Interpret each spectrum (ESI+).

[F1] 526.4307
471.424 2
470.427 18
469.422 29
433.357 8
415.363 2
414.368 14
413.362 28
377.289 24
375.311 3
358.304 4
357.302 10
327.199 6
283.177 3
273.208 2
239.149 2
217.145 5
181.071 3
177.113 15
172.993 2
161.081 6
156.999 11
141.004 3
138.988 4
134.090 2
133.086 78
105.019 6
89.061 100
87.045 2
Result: Likely formula C27H56O8 ([M+NH4]+, ion C27H60NO8+). This scan alone may not settle the call. (p = 0.92). It comes off at 17.7 min. Energy setting: 30.
Ranked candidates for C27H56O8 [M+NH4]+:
  CCCCCCCCCCCCCOCCOCCOCCOCCOCCOCCOCCO: 0.17
  CCCCCCCCCCCC(C)OCCOCCOCCOCCOCCOCCOCCO (in silico): 0.09
  something else: 0.74
Assigned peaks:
  105.019 = C3H5O4+
  138.988 = C2H3O7+
  156.999 = C2H5O8+
  161.081 = C7H13O4+

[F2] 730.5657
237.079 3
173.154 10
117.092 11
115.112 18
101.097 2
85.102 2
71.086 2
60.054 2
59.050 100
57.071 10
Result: Likely formula C37H76O12 ([M+NH4]+, ion C37H80NO12+). Class: Organooxygen compounds. (p = 0.88). It comes off at 17.7 min. Energy setting: 30.
Ranked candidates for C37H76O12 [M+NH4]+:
  CCCCOCC(C)OCC(C)OCC(C)OCC(C)OCC(C)OCC(C)OCC(C)OCC(C)OCC(C)OCC(C)OCC(C)O: 0.35
  CCCCOC(C)COC(C)COC(C)COC(C)COC(C)COC(C)COC(C)COC(C)COC(C)COC(C)COC(C)CO: 0.20
  CCCCOCCCOCCCOCCCOCCCOCCCOCCCOCCCOCCCOCCCOCCCOCCCO: 0.03
  something else: 0.42
Assigned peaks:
  57.071 = C4H9+
  59.050 = C3H7O+
  115.112 = C7H15O+
  117.092 = C6H13O2+
  173.154 = C10H21O2+

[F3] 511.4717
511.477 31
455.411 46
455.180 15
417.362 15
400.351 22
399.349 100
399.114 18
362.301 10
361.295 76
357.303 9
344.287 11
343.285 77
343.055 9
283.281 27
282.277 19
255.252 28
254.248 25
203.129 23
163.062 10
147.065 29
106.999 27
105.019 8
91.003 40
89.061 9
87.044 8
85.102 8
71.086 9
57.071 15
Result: Small ions: 87.044 C4H7O2+, 85.102 C6H13+, 71.086 C5H11+. No confident formula. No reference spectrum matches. It comes off at 17.8 min. Energy setting: 30.

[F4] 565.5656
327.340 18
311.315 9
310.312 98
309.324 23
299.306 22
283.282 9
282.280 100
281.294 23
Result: [M+H]+ of C36H72N2O2; probably N-[2-(hexadecanoylamino)ethyl]octadecanamide, CCCCCCCCCCCCCCCCCC(=O)NCCNC(=O)CCCCCCCCCCCCCCC or a near isomer. Class: Fatty Acyls. (p = 0.73). It comes off at 17.8 min. Energy setting: 30.
Ranked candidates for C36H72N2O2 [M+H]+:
  N-[2-(hexadecanoylamino)ethyl]octadecanamide, CCCCCCCCCCCCCCCCCC(=O)NCCNC(=O)CCCCCCCCCCCCCCC: 0.73
  something else: 0.27
Assigned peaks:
  282.280 = C18H36NO+
  299.306 = C18H39N2O+
  310.312 = C20H40NO+

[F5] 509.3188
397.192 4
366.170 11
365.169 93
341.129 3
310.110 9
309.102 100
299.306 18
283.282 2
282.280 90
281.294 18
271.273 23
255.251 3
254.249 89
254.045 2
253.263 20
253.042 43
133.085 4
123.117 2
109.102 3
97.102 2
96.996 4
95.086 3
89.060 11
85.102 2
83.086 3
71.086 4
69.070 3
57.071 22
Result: Tentative composition C25H46N2NaO7+. This spectrum alone may not be enough to confirm it. (p = 0.53). It comes off at 17.8 min. Energy setting: 30.
Ranked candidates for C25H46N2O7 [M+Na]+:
  Gageotetrin A, CCC(C)CCCCCCCC(O)CC(=O)NC(CCC(=O)O)C(=O)NC(CC(C)C)C(=O)O: 0.06
  CCCCCCCCCCCC(O)CC(=O)NC(CCC(=O)O)C(=O)NC(C(=O)O)C(C)CC (in silico): 0.04
  something else: 0.90
Assigned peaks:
  57.071 = C4H9+
  254.249 = C16H32NO+
  282.280 = C18H36NO+
  299.306 = C18H39N2O+
  365.169 = C16H26N2NaO6+ loss of C9H20O

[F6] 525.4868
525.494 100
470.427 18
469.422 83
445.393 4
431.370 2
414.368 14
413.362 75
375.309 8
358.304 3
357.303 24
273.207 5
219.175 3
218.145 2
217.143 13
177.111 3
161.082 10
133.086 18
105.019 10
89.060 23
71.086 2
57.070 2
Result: Small ions: 161.082 C7H13O4+, 105.019 C3H5O4+, 89.060 C4H9O2+. Commonly read as 89.060 (polyethylene glycol unit), though other structures fit. No confident formula. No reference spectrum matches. It comes off at 17.9 min. Energy setting: 30.

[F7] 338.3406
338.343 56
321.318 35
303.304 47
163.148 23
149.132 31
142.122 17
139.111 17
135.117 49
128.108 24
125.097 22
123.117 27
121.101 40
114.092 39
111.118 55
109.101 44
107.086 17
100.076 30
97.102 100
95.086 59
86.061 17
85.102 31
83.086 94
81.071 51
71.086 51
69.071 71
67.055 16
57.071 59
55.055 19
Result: Likely formula C22H43NO ([M+H]+, ion C22H44NO+). Class: Fatty Acyls. (p = 0.95). It comes off at 17.9 min. Energy setting: 30.
Assigned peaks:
  55.055 = C4H7+
  57.071 = C4H9+
  67.055 = C5H7+
  69.071 = C5H9+
  71.086 = C5H11+
  81.071 = C6H9+
  83.086 = C6H11+
  85.102 = C6H13+
  86.061 = C4H8NO+
  95.086 = C7H11+
  97.102 = C7H13+
  100.076 = C5H10NO+
  107.086 = C8H11+
  109.101 = C8H13+
  111.118 = C8H15+
  114.092 = C6H12NO+
  121.101 = C9H13+
  123.117 = C9H15+
  125.097 = C8H13O+
  128.108 = C7H14NO+
  135.117 = C10H15+
  139.111 = C9H15O+ loss of C13H29N
  142.122 = C8H16NO+ loss of C14H28
  163.148 = C12H19+ loss of C10H25NO
  338.343 = precursor

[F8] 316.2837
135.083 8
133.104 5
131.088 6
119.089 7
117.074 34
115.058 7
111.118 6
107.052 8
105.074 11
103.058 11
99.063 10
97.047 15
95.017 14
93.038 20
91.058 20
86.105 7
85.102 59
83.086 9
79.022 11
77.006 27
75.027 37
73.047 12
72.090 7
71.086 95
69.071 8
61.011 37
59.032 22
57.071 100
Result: Ion formula C18H38NO3+; adduct and structure open. This scan alone may not settle the call. Much of the strong signal is not assigned to this ion. It comes off at 17.9 min. Energy setting: 30.

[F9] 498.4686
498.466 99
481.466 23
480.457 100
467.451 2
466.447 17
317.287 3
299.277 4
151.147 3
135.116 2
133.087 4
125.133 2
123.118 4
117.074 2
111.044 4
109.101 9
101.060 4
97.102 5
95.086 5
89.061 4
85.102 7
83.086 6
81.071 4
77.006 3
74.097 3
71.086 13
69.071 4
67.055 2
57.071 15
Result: Small ions: 109.101 C8H13+, 95.086 C7H11+, 85.102 C6H13+, 83.086 C6H11+, 57.071 C4H9+. No confident formula. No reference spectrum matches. It comes off at 17.9 min. Energy setting: 30.

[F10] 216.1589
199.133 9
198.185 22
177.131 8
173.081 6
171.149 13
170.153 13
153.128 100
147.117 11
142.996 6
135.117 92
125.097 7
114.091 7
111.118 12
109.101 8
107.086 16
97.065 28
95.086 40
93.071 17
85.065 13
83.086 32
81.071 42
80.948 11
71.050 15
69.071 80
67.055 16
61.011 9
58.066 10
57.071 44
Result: Likely formula C11H18O3 ([M+NH4]+, ion C11H22NO3+). (p = 0.87). It comes off at 18.0 min. Energy setting: 30.
Assigned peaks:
  57.071 = C4H9+ loss of C7H13NO3
  67.055 = C5H7+ loss of C6H15NO3
  69.071 = C5H9+ loss of C6H13NO3
  71.050 = C4H7O+ loss of C7H15NO2
  81.071 = C6H9+ loss of C5H13NO3
  83.086 = C6H11+ loss of C5H11NO3
  85.065 = C5H9O+ loss of C6H13NO2
  93.071 = C7H9+ loss of C4H13NO3
  95.086 = C7H11+ loss of C4H11NO3
  97.065 = C6H9O+ loss of C5H13NO2
  107.086 = C8H11+ loss of C3H11NO3
  109.101 = C8H13+ loss of C3H9NO3
  111.118 = C8H15+ loss of C3H7NO3
  125.097 = C8H13O+ loss of C3H9NO2
  135.117 = C10H15+ loss of CH7NO3
  153.128 = C10H17O+ loss of CH5NO2
  199.133 = C11H19O3+ loss of NH3

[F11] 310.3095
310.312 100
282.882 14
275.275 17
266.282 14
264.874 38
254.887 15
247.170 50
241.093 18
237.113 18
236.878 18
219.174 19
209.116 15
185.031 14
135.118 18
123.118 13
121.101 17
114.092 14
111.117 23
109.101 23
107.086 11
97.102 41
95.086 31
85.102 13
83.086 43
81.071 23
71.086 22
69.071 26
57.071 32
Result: Ion formula C20H40NO+; adduct and structure open. Possibly formed in the source. (p = 0.94). It comes off at 18.0 min. Energy setting: 30.
Assigned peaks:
  57.071 = C4H9+
  69.071 = C5H9+
  71.086 = C5H11+
  81.071 = C6H9+
  83.086 = C6H11+
  85.102 = C6H13+
  95.086 = C7H11+
  97.102 = C7H13+
  107.086 = C8H11+
  109.101 = C8H13+
  111.117 = C8H15+ loss of C12H25NO
  114.092 = C6H12NO+ loss of C14H28
  121.101 = C9H13+ loss of C11H27NO
  123.118 = C9H15+ loss of C11H25NO
  135.118 = C10H15+ loss of C10H25NO
  275.275 = C20H35+ loss of H2O + NH3
  310.312 = precursor

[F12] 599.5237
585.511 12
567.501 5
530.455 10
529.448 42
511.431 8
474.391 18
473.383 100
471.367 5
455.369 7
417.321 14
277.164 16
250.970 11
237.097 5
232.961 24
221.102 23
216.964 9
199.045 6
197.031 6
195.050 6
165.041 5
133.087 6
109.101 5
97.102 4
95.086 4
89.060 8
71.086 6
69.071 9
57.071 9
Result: Small ions: 133.087 C6H13O3+, 89.060 C4H9O2+, 71.086 C5H11+. No confident formula. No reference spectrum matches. It comes off at 18.0 min. Energy setting: 30.

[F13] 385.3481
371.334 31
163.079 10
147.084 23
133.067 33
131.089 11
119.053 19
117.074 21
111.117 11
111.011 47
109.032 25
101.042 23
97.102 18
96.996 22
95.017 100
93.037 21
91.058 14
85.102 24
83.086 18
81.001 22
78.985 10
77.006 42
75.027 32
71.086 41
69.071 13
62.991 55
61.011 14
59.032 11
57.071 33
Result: Small ions: 111.117 C8H15+, 97.102 C7H13+, 85.102 C6H13+, 83.086 C6H11+, 71.086 C5H11+, 69.071 C5H9+. No confident formula. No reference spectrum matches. It comes off at 18.0 min. Energy setting: 30.

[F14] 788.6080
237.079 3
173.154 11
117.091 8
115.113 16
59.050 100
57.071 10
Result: Likely formula C40H82O13 ([M+NH4]+, ion C40H86NO13+). Class: Organooxygen compounds. (p = 0.88). It comes off at 18.0 min. Energy setting: 30.
Ranked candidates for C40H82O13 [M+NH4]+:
  CCCCOCC(C)OCC(C)OCC(C)OCC(C)OCC(C)OCC(C)OCC(C)OCC(C)OCC(C)OCC(C)OCC(C)OCC(C)O: 0.40
  CCCCOC(C)COC(C)COC(C)COC(C)COC(C)COC(C)COC(C)COC(C)COC(C)COC(C)COC(C)COC(C)CO: 0.26
  something else: 0.34
Assigned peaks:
  57.071 = C4H9+
  59.050 = C3H7O+
  115.113 = C7H15O+
  117.091 = C6H13O2+
  173.154 = C10H21O2+

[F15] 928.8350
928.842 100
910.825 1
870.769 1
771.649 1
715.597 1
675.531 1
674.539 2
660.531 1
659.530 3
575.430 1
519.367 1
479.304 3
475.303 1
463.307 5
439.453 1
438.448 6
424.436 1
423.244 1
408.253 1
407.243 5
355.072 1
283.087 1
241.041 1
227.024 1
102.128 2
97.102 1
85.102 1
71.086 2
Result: Small ions: 102.128 C6H16N+, 97.102 C7H13+, 85.102 C6H13+, 71.086 C5H11+. No confident formula. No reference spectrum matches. It comes off at 18.0 min. Energy setting: 30.

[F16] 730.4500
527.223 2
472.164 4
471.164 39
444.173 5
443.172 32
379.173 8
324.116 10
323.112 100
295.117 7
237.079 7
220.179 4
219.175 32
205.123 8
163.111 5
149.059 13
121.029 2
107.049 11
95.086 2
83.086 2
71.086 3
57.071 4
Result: Small ions: 107.049 C7H7O+. No confident formula. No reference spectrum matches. It comes off at 18.0 min. Energy setting: 30.

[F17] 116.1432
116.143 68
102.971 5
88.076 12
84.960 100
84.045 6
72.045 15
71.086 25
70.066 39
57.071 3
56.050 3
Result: Mass differences fit C2H7N to 71.086. Small ions: 71.086 C5H11+. No confident formula. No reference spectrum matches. It comes off at 18.0 min. Energy setting: 30.

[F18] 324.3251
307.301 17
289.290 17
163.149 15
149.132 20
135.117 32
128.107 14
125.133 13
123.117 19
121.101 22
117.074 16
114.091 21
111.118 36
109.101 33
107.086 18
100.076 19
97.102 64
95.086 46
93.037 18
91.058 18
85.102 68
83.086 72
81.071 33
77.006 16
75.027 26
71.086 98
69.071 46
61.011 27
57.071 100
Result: Mass differences fit NH3 to 307.301, H2O + NH3 to 289.290. Small ions: 125.133 C9H17+, 123.117 C9H15+, 121.101 C9H13+, 111.118 C8H15+, 109.101 C8H13+, 107.086 C8H11+, 100.076 C5H10NO+, 97.102 C7H13+, 95.086 C7H11+, 85.102 C6H13+, 83.086 C6H11+. No confident formula. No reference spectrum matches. It comes off at 18.0 min. Energy setting: 30.

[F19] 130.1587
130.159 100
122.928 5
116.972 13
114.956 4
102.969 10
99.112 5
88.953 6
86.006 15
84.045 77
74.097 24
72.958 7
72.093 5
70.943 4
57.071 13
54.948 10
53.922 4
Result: Tentative composition C8H20N+. It comes off at 18.1 min. Energy setting: 30.

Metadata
Source: Homo sapiens
Instrument: Agilent 6545 QTOF
Preparation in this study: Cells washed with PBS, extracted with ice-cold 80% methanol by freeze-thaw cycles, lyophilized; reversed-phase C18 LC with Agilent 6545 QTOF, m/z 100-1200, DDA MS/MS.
Extract: 80% methanol
Genotype: KDM2B knockdown (shKDM2B)
Material: breast cancer cells
Strain: MDA-MB-231
Sample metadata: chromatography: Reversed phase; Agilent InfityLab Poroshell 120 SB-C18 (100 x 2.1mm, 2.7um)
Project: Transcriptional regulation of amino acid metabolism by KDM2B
